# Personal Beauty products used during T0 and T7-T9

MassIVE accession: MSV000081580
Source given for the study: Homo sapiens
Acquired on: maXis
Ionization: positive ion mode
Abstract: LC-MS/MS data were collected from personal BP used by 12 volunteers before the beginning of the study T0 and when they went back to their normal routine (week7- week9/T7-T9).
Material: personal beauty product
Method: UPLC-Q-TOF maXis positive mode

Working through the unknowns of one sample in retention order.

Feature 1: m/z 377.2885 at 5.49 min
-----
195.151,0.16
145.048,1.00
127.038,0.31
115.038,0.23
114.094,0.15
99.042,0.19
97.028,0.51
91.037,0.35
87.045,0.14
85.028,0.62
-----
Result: Low-mass fragments fit 87.045 C4H7O2+.

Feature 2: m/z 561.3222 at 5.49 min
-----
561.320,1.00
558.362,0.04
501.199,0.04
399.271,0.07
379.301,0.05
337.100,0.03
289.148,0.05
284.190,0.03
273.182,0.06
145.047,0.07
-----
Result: Composition C26H50NaO11+; not identified further. This ion alone may not settle the call.

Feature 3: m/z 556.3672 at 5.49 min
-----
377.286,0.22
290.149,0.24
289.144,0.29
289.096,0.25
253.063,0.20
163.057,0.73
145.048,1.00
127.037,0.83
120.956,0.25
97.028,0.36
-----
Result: Best ion formula, uncertain: C26H54NO11+.

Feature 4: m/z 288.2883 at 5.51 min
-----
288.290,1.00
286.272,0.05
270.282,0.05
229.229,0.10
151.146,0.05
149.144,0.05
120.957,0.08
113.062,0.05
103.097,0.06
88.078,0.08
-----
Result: Best ion formula, uncertain: C17H38NO2+. This scan alone may not settle the call.

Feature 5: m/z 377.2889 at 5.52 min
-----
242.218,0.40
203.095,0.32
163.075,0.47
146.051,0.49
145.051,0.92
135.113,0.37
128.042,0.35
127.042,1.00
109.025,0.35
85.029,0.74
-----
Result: Best ion formula, uncertain: C20H41O6+. Much of the strong signal is not assigned to this ion.

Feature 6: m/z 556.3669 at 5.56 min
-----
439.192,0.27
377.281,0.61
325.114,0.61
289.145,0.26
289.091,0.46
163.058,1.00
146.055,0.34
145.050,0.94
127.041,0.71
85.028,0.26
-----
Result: Best ion formula, uncertain: C26H54NO11+. This ion alone may not settle the call. Much of the strong signal is not assigned to this ion.

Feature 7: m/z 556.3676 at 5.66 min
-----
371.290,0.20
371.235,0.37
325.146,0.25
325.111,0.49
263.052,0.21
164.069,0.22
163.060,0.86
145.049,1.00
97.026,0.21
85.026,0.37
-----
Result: No confident match or formula.

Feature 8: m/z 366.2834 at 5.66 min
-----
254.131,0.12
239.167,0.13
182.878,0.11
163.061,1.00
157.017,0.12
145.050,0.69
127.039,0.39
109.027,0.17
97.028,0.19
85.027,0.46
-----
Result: Best ion formula, uncertain: C18H40NO6+.
Ranked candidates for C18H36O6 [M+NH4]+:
Lauryl glucoside, CCCCCCCCCCCCOC1OC(CO)C(O)C(O)C1O, p=0.46
something else, p=0.54
Fragment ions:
163.061 C6H11O5+
145.050 C6H9O4+
127.039 C6H7O3+
109.027 C6H5O2+
97.028 C5H5O2+
85.027 C4H5O2+

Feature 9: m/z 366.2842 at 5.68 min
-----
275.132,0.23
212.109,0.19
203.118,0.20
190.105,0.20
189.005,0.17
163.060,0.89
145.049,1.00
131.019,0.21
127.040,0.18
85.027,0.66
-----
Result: C18H40NO6+; most likely C18H36O6 as [M+NH4]+. No structure assigned.

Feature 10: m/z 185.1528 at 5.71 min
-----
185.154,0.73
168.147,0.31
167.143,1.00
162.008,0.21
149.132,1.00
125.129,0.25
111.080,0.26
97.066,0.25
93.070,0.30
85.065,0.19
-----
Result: [M+H]+ of C11H20O2; a weak lead is gamma-Undecalactone, CCCCCCCC1CCC(=O)O1 or something close to it.
Ranked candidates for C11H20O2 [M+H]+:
delta-Undecalactone, CCCCCCC1CCCC(=O)O1, p=0.25
7-pentyloxepan-2-one, CCCCCC1CCCCC(=O)O1, p=0.10
gamma-Undecalactone, CCCCCCCC1CCC(=O)O1, p=0.09
CCCCCCC1(C)CCC(=O)O1, p=0.08
4-octyloxetan-2-one, CCCCCCCCC1CC(=O)O1, p=0.05
something else, p=0.43
Fragment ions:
185.154 precursor
167.143 C11H19O+
149.132 C11H17+
111.080 C7H11O+
97.066 C6H9O+
93.070 C7H9+
85.065 C5H9O+

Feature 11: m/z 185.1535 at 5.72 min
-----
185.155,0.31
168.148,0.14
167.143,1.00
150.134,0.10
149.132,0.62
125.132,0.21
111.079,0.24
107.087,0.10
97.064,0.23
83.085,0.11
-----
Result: Likely delta-Undecalactone, CCCCCCC1CCCC(=O)O1 or a close isomer (C11H20O2, [M+H]+).
Ranked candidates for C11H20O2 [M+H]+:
delta-Undecalactone, CCCCCCC1CCCC(=O)O1, p=0.39
CCCCCCC1(C)CCC(=O)O1, p=0.07
something else, p=0.54
Fragment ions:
185.155 precursor
167.143 C11H19O+
149.132 C11H17+
125.132 C9H17+
111.079 C7H11O+
97.064 C6H9O+
83.085 C6H11+

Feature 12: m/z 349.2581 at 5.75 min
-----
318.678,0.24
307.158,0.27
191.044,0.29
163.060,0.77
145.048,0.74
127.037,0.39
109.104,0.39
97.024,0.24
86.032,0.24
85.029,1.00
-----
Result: C18H37O6+; most likely C18H36O6 as [M+H]+. No structure assigned. Much of the strong signal is not assigned to this ion.

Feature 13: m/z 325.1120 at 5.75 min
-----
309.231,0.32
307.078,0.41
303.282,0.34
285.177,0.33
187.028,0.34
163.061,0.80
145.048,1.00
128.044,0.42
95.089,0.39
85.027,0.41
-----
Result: Composition C12H21O10+; not identified further.

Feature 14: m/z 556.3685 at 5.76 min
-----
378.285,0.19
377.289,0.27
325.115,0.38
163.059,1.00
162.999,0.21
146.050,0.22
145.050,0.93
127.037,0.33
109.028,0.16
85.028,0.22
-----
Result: Best ion formula, uncertain: C26H54NO11+.
Ranked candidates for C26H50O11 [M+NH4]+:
CCCCCCCCCCCCCCOC1OC(CO)C(OC2OC(CO)C(O)C(O)C2O)C(O)C1O, p=0.20
CCCCCCCCCCCCCCOC1OC(COC2OC(CO)C(O)C(O)C2O)C(O)C(O)C1O, p=0.07
CCCCCCCCCCCC(CC)OC1OC(CO)C(OC2OC(CO)C(O)C(O)C2O)C(O)C1O, p=0.05
CCCCCCCCCCCCC(C)OC1OC(CO)C(OC2OC(CO)C(O)C(O)C2O)C(O)C1O, p=0.05
CCCCCCCCCCC(CCC)OC1OC(CO)C(OC2OC(CO)C(O)C(O)C2O)C(O)C1O, p=0.04
something else, p=0.59
Fragment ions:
378.285 C19H40NO6+
377.289 C20H41O6+
163.059 C6H11O5+
145.050 C6H9O4+
109.028 C6H5O2+
85.028 C4H5O2+

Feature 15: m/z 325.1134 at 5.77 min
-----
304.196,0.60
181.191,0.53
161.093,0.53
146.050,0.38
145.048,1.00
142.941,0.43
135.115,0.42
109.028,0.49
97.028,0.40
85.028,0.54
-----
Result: Composition C12H21O10+; not identified further. Much of the strong signal is not assigned to this ion.
